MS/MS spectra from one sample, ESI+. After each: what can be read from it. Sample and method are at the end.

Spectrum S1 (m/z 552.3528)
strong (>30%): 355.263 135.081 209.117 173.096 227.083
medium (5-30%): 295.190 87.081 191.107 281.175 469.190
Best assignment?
Tentative composition C30H50NO8+. Another ion of the same compound would help confirm this. Confidence 0.90. RT = 10.6 min.
Peak formulas, by exact mass: 87.081 C5H11O+; 173.096 C12H13O+; 191.107 C12H15O2+; 209.117 C12H17O3+; 281.175 C16H25O4+; 295.190 C17H27O4+; 355.263 C24H35O2+ loss of C6H15NO6

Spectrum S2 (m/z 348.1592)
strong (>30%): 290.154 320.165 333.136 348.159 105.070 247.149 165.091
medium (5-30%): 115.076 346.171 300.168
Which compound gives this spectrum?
Tentative composition C22H22NO3+. Another ion of the same compound would help confirm this. Confidence 0.88. RT = 10.6 min.
Peak formulas, by exact mass: 105.070 C8H9+; 115.076 C6H11O2+; 165.091 C10H13O2+ loss of C12H9NO; 247.149 C19H19+ loss of C3H3NO3; 290.154 C20H20NO+ loss of C2H2O2; 320.165 C21H22NO2+ loss of CO; 333.136 C21H19NO3+•; 348.159 C22H22NO3+ precursor

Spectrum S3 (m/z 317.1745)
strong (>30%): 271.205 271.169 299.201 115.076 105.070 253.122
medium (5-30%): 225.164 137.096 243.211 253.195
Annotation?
C19H25O4+; most likely C19H24O4 as [M+H]+. No structure assigned. Confidence 0.89. RT = 10.6 min.
Peak formulas, by exact mass: 105.070 C8H9+; 115.076 C6H11O2+; 137.096 C9H13O+ loss of C10H12O3; 225.164 C17H21+ loss of C2H4O4; 253.122 C17H17O2+ loss of C2H8O2; 271.169 C18H23O2+ loss of CH2O2

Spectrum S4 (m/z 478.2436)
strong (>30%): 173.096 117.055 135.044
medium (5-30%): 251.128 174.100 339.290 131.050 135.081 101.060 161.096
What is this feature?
Tentatively CC(=O)OCC(O)COc1ccc(C(C)(C)c2ccc(OCC(O)COC(C)=O)cc2)cc1 or a related isomer (C25H32O8, [M+NH4]+). Confidence 0.52. RT = 10.6 min.
Chance of each structure for C25H32O8 [M+NH4]+: CC(=O)OCC(O)COc1ccc(C(C)(C)c2ccc(OCC(O)COC(C)=O)cc2)cc1: 0.26; CC(=O)OCC(O)COc1ccc(C(C)(C)c2ccc(OCC(CO)OC(C)=O)cc2)cc1: 0.09; something else: 0.65
Peak formulas, by exact mass: 101.060 C5H9O2+; 117.055 C5H9O3+; 131.050 C9H7O+; 135.044 C8H7O2+; 161.096 C11H13O+; 173.096 C12H13O+; 251.128 C14H19O4+

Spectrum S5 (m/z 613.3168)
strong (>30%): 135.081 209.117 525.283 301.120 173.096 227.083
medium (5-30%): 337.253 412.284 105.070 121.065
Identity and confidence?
Formula candidates: C26H49N2O14+ (96% of fragment height). By mass alone: 105.070 C8H9+. RT = 10.7 min

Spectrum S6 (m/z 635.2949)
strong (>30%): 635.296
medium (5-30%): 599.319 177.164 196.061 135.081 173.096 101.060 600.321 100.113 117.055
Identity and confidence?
Neutral losses: HCl to 599.319. By mass alone: 117.055 C5H9O3+, 101.060 C5H9O2+, 100.113 C6H14N+. RT = 10.7 min

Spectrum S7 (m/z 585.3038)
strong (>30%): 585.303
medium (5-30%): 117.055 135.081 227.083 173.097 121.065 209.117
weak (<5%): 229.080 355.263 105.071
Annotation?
By mass alone: 117.055 C5H9O3+, 105.071 C8H9+. RT = 10.7 min

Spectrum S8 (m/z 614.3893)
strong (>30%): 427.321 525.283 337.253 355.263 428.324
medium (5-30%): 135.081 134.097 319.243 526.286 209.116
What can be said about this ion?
By mass alone: 134.097 C9H12N+. RT = 10.8 min

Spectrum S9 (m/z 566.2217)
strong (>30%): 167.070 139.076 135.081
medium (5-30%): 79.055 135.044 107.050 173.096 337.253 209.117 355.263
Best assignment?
C27H36NO12+; most likely C27H32O12 as [M+NH4]+. No structure assigned. Confidence 0.85. RT = 10.8 min.
Peak formulas, by exact mass: 79.055 C6H7+; 107.050 C7H7O+; 135.044 C8H7O2+; 139.076 C8H11O2+; 167.070 C9H11O3+; 173.096 C12H13O+; 209.117 C12H17O3+; 337.253 C24H33O+

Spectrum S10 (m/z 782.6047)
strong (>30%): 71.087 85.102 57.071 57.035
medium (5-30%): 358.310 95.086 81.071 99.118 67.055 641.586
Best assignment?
Likely the lipid PE O-40:4 (C45H84NO7P, [M+H]+). Confidence 0.78. RT = 10.8 min.
Peak formulas, by exact mass: 57.035 C3H5O+; 57.071 C4H9+; 67.055 C5H7+; 71.087 C5H11+; 81.071 C6H9+; 85.102 C6H13+; 95.086 C7H11+; 99.118 C7H15+; 358.310 C24H40NO+; 641.586 C43H77O3+ loss of C2H8NO4P

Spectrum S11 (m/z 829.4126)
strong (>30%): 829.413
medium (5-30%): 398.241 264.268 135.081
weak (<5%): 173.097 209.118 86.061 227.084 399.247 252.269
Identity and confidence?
By mass alone: 86.061 C4H8NO+. RT = 10.9 min

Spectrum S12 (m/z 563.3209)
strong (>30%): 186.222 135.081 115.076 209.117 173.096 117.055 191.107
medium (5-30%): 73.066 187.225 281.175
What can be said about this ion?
The ion is C31H47O9+. Class: Benzene and substituted derivatives. Confidence 0.93. RT = 10.9 min.
Peak formulas, by exact mass: 73.066 C4H9O+; 115.076 C6H11O2+; 117.055 C5H9O3+; 173.096 C12H13O+; 191.107 C12H15O2+; 209.117 C12H17O3+; 281.175 C16H25O4+

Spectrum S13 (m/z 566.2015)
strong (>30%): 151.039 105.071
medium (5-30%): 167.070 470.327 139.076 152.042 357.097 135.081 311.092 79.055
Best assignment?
C28H33NNaO10+; most likely C28H33NO10 as [M+Na]+. No structure assigned. Another ion of the same compound would help confirm this. Confidence 0.75. RT = 10.9 min.
Peak formulas, by exact mass: 79.055 C6H7+; 105.071 C8H9+; 139.076 C8H11O2+; 151.039 C8H7O3+; 167.070 C9H11O3+

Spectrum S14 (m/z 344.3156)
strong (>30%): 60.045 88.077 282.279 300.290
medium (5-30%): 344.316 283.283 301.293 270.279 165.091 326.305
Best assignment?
C20H42NO3+; most likely C20H41NO3 as [M+H]+. No structure assigned. Confidence 0.70. RT = 10.9 min.
Chance of each structure for C20H41NO3 [M+H]+: 4-(hydroxymethyl)-2-methyl-6-tetradecyl-1,3-oxazinan-5-ol, CCCCCCCCCCCCCCC1OC(C)NC(CO)C1O: 0.39; something else: 0.61
Peak formulas, by exact mass: 60.045 C2H6NO+; 88.077 C4H10NO+; 270.279 C17H36NO+ loss of C3H6O2; 282.279 C18H36NO+ loss of C2H6O2; 300.290 C18H38NO2+ loss of C2H4O; 326.305 C20H40NO2+ loss of H2O; 344.316 C20H42NO3+ precursor

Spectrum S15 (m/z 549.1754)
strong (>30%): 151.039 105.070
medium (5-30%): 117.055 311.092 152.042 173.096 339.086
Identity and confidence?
Tentative composition C30H29O10+. Confidence 0.63. RT = 10.9 min.
Peak formulas, by exact mass: 105.070 C8H9+; 117.055 C5H9O3+; 151.039 C8H7O3+; 173.096 C12H13O+; 311.092 C18H15O5+; 339.086 C19H15O6+

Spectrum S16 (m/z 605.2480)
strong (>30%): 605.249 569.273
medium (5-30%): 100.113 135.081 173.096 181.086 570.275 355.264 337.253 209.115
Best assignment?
Neutral losses: HCl to 569.273. By mass alone: 100.113 C6H14N+. RT = 10.9 min

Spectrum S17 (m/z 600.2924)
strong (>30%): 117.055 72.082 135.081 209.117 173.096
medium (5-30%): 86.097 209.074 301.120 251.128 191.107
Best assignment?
Formula candidates: C29H47NO10P+ (89% of fragment height). If C29H47NO10P+: fragments: 301.120 C14H22O5P+, 251.128 C14H19O4+, 209.117 C12H17O3+, 191.107 C12H15O2+, 173.096 C12H13O+, 117.055 C5H9O3+, 86.097 C5H12N+, 72.082 C4H10N+. RT = 10.9 min

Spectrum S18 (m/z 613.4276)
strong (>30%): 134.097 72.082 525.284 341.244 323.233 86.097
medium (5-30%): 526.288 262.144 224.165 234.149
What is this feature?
C30H57N6O7+; most likely C30H53N5O7 as [M+NH4]+. No structure assigned. Confidence 0.75. RT = 10.9 min.
Chance of each structure for C30H53N5O7 [M+NH4]+: Isariin B, CCCCCCC1CC(=O)NCC(=O)NC(C(C)C)C(=O)NC(CC(C)C)C(=O)NC(C)C(=O)NC(C(C)C)C(=O)O1: 0.20; CCCCC(C)C1CC(=O)NCC(=O)NC(C(C)C)C(=O)NC(CC(C)C)C(=O)NC(C)C(=O)NC(C(C)C)C(=O)O1: 0.13; emericellamide D, CCCCCCC(C)C1CC(=O)NCC(=O)NC(C(C)C)C(=O)NC(CC(C)C)C(=O)NC(C)C(=O)NC(C)C(=O)O1: 0.06; CCCCCCC(C)C1OC(=O)CNC(=O)C(C)NC(=O)C(CC(C)C)NC(=O)C(C(C)C)NC(=O)CNC(=O)C1C: 0.05; emericellamide C, CCCCCCCC1OC(=O)C(C)NC(=O)C(C)NC(=O)C(CC(C)C)NC(=O)C(C(C)C)NC(=O)CNC(=O)C1C: 0.05; something else: 0.51
Peak formulas, by exact mass: 72.082 C4H10N+; 86.097 C5H12N+; 134.097 C9H12N+; 224.165 C13H22NO2+; 234.149 C14H20NO2+; 262.144 C15H20NO3+; 323.233 C18H31N2O3+; 341.244 C18H33N2O4+

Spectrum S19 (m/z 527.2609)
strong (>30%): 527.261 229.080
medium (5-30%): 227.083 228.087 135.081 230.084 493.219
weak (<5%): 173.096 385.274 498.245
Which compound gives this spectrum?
The ion is C28H40NaO8+. Another ion of the same compound would help confirm this. RT = 10.9 min

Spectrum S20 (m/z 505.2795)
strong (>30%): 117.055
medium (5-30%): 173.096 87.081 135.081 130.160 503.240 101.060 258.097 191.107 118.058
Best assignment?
C28H41O8+; most likely C28H40O8 as [M+H]+. No structure assigned. Class: Benzene and substituted derivatives. Confidence 0.82. RT = 11.0 min.
Peak formulas, by exact mass: 87.081 C5H11O+; 101.060 C5H9O2+; 117.055 C5H9O3+; 173.096 C12H13O+; 191.107 C12H15O2+

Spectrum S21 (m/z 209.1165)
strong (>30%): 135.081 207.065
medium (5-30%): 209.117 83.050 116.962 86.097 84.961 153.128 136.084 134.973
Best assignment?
By mass alone: 86.097 C5H12N+, 83.050 C5H7O+. RT = 11.0 min

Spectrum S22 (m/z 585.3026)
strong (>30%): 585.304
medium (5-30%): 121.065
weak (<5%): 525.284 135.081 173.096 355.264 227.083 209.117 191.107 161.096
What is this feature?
C31H46NaO9+; most likely C31H46O9 as [M+Na]+. No structure assigned. Another ion of the same compound would help confirm this. Confidence 0.80. RT = 11.0 min.
Peak formulas, by exact mass: 161.096 C11H13O+; 173.096 C12H13O+; 191.107 C12H15O2+; 209.117 C12H17O3+; 525.284 C29H42NaO7+ loss of C2H4O2; 585.304 C31H46NaO9+ precursor

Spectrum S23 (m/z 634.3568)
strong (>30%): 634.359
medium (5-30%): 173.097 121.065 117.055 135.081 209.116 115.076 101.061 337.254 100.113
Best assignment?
Formula candidates: C34H52NO10+ (93% of fragment height). By mass alone: 117.055 C5H9O3+, 115.076 C6H11O2+, 101.061 C5H9O2+, 100.113 C6H14N+. RT = 11.0 min

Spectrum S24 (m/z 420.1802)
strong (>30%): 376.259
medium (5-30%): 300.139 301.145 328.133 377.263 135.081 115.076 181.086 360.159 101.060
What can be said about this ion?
The ion is C25H26NO5+. This scan alone may not settle the call. Much of the strong signal is not assigned to this ion. RT = 11.1 min

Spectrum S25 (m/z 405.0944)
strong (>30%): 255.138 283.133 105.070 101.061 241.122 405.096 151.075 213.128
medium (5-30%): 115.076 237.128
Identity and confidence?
The ion is C21H18NaO7+. Another ion of the same compound would help confirm this. RT = 11.1 min

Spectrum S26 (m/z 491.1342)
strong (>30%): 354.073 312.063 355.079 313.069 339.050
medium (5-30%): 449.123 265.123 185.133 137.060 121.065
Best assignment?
Not annotated. RT = 11.1 min

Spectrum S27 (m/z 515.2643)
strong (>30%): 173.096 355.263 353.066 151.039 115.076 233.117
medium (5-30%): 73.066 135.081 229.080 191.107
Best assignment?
By mass alone: 115.076 C6H11O2+, 73.066 C4H9O+. RT = 11.1 min

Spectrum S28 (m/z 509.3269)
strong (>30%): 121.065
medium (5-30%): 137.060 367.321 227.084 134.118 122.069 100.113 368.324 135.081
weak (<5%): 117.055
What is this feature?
By mass alone: 134.118 C6H16NO2+, 100.113 C6H14N+. RT = 11.2 min

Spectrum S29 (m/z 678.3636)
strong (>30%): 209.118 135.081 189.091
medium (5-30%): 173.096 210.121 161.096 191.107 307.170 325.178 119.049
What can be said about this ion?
Tentatively CC(C)(c1ccc(OCC(O)CO)cc1)c1ccc(OCC(O)COc2ccc(C(C)(C)c3ccc(OCC(O)CO)cc3)cc2)cc1 or a related isomer (C39H48O9, [M+NH4]+). Confidence 0.52. RT = 11.2 min.
Chance of each structure for C39H48O9 [M+NH4]+: CC(C)(c1ccc(OCC(O)CO)cc1)c1ccc(OCC(O)COc2ccc(C(C)(C)c3ccc(OCC(O)CO)cc3)cc2)cc1: 0.29; COC(O)COc1ccc(C(C)(C)c2ccc(OCC(O)COc3ccc(C(C)(C)c4ccc(OCC(O)OC)cc4)cc3)cc2)cc1: 0.07; something else: 0.64
Peak formulas, by exact mass: 119.049 C8H7O+; 161.096 C11H13O+; 173.096 C12H13O+; 189.091 C12H13O2+; 191.107 C12H15O2+; 209.118 C12H17O3+; 307.170 C21H23O2+

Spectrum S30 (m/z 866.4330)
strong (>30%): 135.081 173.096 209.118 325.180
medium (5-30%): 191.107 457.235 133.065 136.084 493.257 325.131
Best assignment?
Unknown. RT = 11.2 min

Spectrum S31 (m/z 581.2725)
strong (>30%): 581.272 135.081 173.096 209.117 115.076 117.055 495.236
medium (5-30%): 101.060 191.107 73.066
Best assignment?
By mass alone: 117.055 C5H9O3+, 115.076 C6H11O2+, 101.060 C5H9O2+, 73.066 C4H9O+. RT = 11.2 min

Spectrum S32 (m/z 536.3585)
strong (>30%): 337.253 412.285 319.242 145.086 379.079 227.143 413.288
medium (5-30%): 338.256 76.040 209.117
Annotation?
C30H50NO7+; most likely C30H49NO7 as [M+H]+. No structure assigned. Class: Steroids and steroid derivatives. Confidence 0.93. RT = 11.2 min.
Peak formulas, by exact mass: 76.040 C2H6NO2+; 145.086 C7H13O3+; 209.117 C12H17O3+; 227.143 C16H19O+; 412.285 C23H40O6+•

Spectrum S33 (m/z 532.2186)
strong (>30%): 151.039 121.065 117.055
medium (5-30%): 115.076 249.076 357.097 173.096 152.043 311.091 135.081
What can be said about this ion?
Formula candidates: C27H34NO10+ (93% of fragment height). By mass alone: 117.055 C5H9O3+, 115.076 C6H11O2+. RT = 11.2 min

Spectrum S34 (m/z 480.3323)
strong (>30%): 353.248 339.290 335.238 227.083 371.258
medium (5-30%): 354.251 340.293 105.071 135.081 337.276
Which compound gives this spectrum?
Tentative composition C27H46NO6+. The call may need more than this one scan. Confidence 0.53. RT = 11.3 min.
Peak formulas, by exact mass: 105.071 C8H9+; 335.238 C24H31O+ loss of C3H15NO5; 337.276 C21H37O3+ loss of C6H9NO3; 339.290 C21H39O3+ loss of C6H7NO3; 353.248 C24H33O2+ loss of C3H13NO4; 371.258 C24H35O3+ loss of C3H11NO3

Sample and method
Species: Fusarium fujikuroi
Acquired on: Q Exactive
This injection: medium: low-nitrogen ICI medium (6 mM NH4NO3); material: culture extract; treatment: conditioned medium of R. solanacearum GMI1000 (ralsolamycin producer)
Study: Fusarium
Keywords: Co-Culture 10% ICI 100% ICI
